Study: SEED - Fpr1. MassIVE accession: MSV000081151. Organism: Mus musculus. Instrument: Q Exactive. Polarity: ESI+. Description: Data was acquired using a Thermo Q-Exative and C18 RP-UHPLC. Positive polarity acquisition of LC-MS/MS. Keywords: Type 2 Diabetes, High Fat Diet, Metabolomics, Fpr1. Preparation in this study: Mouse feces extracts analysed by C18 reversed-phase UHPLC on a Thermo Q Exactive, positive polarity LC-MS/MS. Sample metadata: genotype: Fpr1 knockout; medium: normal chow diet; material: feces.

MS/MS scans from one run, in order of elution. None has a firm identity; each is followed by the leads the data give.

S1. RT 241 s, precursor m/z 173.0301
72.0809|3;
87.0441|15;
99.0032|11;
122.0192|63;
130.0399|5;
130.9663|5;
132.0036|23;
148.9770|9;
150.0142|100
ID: Likely inorganic or metal-containing ion. A better scan would help confirm this. Estimated probability 0.78.

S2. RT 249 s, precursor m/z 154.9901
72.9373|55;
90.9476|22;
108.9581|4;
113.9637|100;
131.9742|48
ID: Likely inorganic or metal-containing ion. Estimated probability 0.80.

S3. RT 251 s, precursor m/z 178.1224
58.0655|17 (C3H8N+);
88.0217|4;
91.0542|13 (C7H7+);
119.0491|50 (C8H7O+);
128.9506|3;
145.0283|6;
155.9747|5;
178.1226|100 (C11H16NO+ precursor)
ID: Composition C11H16NO+; not identified further. A better scan would help confirm this. Estimated probability 0.98.
Structure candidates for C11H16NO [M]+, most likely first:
- (2-formylphenyl)methyl-trimethylazanium, C[N+](C)(C)Cc1ccccc1C=O, p=0.30
- (3-formylphenyl)methyl-trimethylazanium, C[N+](C)(C)Cc1cccc(C=O)c1, p=0.25
- trimethyl(phenacyl)azanium, C[N+](C)(C)CC(=O)c1ccccc1, p=0.09
- (4-formylphenyl)methyl-trimethylazanium, C[N+](C)(C)Cc1ccc(C=O)cc1, p=0.07
- something else, p=0.29

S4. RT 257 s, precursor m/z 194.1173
58.0656|17 (C3H8N+);
107.0490|2 (C7H7O+);
135.0440|56 (C8H7O2+);
136.0472|3;
194.1176|100 (C11H16NO2+ precursor)
ID: Tentatively (4-carboxyphenyl)methyl-trimethylazanium, C[N+](C)(C)Cc1ccc(C(=O)O)cc1 (C11H16NO2, [M]+). Estimated probability 0.58.
Structure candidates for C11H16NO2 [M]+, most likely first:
- (4-carboxyphenyl)methyl-trimethylazanium, C[N+](C)(C)Cc1ccc(C(=O)O)cc1, p=0.58
- (3-carboxyphenyl)methyl-trimethylazanium, C[N+](C)(C)Cc1cccc(C(=O)O)c1, p=0.06
- something else, p=0.36

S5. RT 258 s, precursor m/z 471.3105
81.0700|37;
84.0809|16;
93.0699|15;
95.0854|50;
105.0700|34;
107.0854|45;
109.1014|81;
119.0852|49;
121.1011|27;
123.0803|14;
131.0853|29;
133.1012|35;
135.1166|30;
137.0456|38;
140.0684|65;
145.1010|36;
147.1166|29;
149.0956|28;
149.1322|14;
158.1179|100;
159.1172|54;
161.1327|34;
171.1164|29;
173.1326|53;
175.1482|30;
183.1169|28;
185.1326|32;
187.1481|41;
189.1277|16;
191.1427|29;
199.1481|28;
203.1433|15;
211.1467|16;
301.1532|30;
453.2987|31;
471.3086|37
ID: Precursor loses H2O to 453.2987. Small ions: 173.1326 C13H17+, 171.1164 C13H15+, 161.1327 C12H17+, 159.1172 C12H15+, 158.1179 C8H16NO2+, 149.1322 C11H17+, 147.1166 C11H15+, 145.1010 C11H13+, 135.1166 C10H15+, 133.1012 C10H13+, 131.0853 C10H11+, 121.1011 C9H13+, 119.0852 C9H11+, 109.1014 C8H13+, 107.0854 C8H11+, 105.0700 C8H9+, 95.0854 C7H11+, 93.0699 C7H9+, 84.0809 C5H10N+, 81.0700 C6H9+. Often a marker: 84.0809 (lysine or pipecolate immonium); isomers are possible. No confident formula. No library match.

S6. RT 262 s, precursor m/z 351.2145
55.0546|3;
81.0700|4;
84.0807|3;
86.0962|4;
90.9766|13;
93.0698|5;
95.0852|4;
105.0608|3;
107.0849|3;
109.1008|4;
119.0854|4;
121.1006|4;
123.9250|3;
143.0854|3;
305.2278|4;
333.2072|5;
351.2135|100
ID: Small ions: 143.0854 C11H11+, 121.1006 C9H13+, 119.0854 C9H11+, 109.1008 C8H13+, 107.0849 C8H11+, 95.0852 C7H11+, 93.0698 C7H9+, 86.0962 C5H12N+, 84.0807 C5H10N+, 81.0700 C6H9+, 55.0546 C4H7+. Often a marker: 86.0962 (leucine or isoleucine immonium), 84.0807 (lysine or pipecolate immonium); isomers are possible. No confident formula. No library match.

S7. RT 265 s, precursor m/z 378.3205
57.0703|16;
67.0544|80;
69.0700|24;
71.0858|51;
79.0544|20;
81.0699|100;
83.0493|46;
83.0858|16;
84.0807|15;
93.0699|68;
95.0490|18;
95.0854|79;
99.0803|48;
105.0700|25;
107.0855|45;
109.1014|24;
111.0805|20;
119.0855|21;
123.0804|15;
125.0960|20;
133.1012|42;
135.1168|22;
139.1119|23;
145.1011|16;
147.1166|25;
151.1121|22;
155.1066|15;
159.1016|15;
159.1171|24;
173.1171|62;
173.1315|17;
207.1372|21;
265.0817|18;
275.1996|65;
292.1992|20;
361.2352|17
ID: Formula candidates: C20H44NO5+ (94% of fragment height). If C20H44NO5+: assigned ions: 207.1372 C13H19O2+, 173.1315 C13H17+, 173.1171 C9H17O3+, 159.1171 C12H15+, 159.1016 C8H15O3+, 155.1066 C9H15O2+, 151.1121 C10H15O+, 147.1166 C11H15+, 145.1011 C11H13+, 139.1119 C9H15O+, 135.1168 C10H15+, 133.1012 C10H13+, 125.0960 C8H13O+, 123.0804 C8H11O+, 119.0855 C9H11+, 111.0805 C7H11O+, 109.1014 C8H13+, 107.0855 C8H11+, 105.0700 C8H9+, 99.0803 C6H11O+, 95.0854 C7H11+, 95.0490 C6H7O+, 93.0699 C7H9+, 83.0858 C6H11+, 83.0493 C5H7O+, 81.0699 C6H9+, 79.0544 C6H7+, 71.0858 C5H11+, 69.0700 C5H9+, 67.0544 C5H7+, 57.0703 C4H9+. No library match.

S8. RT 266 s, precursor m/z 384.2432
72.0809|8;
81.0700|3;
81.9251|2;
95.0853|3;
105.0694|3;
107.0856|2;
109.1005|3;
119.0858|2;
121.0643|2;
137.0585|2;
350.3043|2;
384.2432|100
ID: Formula candidates: C26H30N3+ (76% of fragment height). If C26H30N3+: peaks explained: 119.0858 C9H11+, 109.1005 C8H13+, 107.0856 C8H11+, 105.0694 C8H9+, 95.0853 C7H11+, 81.0700 C6H9+, 72.0809 C4H10N+. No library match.
